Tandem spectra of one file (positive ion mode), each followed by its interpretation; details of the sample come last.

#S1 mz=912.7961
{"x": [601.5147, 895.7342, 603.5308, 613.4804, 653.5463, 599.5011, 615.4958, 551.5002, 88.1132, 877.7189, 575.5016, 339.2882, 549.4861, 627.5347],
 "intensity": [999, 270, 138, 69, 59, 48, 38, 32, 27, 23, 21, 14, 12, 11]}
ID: Best ion formula, uncertain: C58H104NO6+. What was isolated is the M+2 isotope of that ion. Elutes at 9.7 min.

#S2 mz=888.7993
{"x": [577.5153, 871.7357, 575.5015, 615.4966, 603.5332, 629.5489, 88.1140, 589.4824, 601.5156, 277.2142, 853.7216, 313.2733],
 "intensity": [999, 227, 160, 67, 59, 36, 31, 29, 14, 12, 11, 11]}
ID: Best ion formula, uncertain: C56H106NO6+. This spectrum alone may not be enough to confirm it. Elutes at 9.9 min.

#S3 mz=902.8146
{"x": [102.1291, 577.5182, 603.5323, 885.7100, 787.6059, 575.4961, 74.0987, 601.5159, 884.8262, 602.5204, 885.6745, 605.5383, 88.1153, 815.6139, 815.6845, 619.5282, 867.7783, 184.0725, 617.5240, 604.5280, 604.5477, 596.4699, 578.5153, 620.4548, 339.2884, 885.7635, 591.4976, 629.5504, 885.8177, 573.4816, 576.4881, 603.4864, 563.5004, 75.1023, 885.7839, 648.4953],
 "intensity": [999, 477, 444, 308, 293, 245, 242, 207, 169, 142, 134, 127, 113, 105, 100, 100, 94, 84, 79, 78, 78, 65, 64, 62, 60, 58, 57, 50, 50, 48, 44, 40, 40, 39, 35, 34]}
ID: Composition C57H108NO6+; not identified further. Elutes at 9.9 min.

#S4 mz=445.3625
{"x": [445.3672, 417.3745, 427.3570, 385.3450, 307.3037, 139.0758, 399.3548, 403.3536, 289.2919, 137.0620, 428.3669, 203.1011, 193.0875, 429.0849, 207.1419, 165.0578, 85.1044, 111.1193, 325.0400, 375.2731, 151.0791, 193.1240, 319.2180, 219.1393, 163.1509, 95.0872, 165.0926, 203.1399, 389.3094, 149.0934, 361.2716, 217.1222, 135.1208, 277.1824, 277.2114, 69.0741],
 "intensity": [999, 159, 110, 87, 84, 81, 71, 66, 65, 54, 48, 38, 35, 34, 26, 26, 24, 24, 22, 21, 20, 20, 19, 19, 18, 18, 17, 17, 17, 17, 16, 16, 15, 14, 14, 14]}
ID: Precursor loses C2H2O to 403.3536. Elutes at 10.0 min.

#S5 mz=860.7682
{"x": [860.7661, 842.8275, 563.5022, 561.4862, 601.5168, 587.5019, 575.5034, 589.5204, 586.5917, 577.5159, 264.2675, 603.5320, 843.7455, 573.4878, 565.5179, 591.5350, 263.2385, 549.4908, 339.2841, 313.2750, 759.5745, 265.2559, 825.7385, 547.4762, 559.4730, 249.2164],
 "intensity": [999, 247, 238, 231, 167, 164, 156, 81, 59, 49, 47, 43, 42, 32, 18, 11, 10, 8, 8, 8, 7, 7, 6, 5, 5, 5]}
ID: Composition C54H102NO6+; not identified further. Confidence 1.00. Elutes at 10.3 min.
Annotated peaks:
263.2385 = C18H31O+
264.2675 = C18H34N+
561.4862 = C36H65O4+
563.5022 = C36H67O4+
565.5179 = C36H69O4+
573.4878 = C37H65O4+
575.5034 = C37H67O4+
577.5159 = C37H69O4+
586.5917 = C40H76NO+
587.5019 = C38H67O4+
589.5204 = C38H69O4+
591.5350 = C38H71O4+
601.5168 = C39H69O4+
603.5320 = C39H71O4+
843.7455 = C54H99O6+
860.7661 = C54H102NO6+ precursor

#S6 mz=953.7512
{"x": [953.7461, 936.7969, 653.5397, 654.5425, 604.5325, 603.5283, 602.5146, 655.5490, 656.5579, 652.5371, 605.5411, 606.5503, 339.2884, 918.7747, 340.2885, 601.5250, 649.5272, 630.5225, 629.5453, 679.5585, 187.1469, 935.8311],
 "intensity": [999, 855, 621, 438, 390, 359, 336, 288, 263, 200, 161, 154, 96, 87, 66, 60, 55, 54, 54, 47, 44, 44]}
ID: Composition C61H102NaO6+; not identified further. This ion alone may not settle the call. Elutes at 10.3 min.

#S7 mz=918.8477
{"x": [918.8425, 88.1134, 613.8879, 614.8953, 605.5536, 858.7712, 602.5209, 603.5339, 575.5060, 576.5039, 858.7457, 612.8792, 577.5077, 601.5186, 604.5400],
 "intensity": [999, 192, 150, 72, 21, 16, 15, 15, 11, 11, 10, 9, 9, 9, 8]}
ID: Best ion formula, uncertain: C58H112NO6+. Elutes at 10.3 min.

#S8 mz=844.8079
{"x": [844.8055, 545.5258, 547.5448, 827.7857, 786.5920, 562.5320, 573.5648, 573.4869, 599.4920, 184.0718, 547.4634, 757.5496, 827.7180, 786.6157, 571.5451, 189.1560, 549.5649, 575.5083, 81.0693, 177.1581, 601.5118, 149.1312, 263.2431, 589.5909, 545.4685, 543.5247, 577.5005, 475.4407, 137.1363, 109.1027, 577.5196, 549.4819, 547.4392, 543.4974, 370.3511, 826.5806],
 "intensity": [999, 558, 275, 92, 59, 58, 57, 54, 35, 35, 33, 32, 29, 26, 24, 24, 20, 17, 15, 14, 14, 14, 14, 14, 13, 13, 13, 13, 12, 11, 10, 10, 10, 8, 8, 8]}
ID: Best ion formula, uncertain: C55H106NO4+. This ion alone may not settle the call. Confidence 0.64. Elutes at 11.0 min.
Annotated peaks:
545.5258 = C37H69O2+
547.5448 = C37H71O2+
571.5451 = C39H71O2+
573.5648 = C39H73O2+
827.7857 = C55H103O4+
844.8055 = C55H106NO4+ precursor

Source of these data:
Run type: pooled QC
Method: positive mode
Dataset: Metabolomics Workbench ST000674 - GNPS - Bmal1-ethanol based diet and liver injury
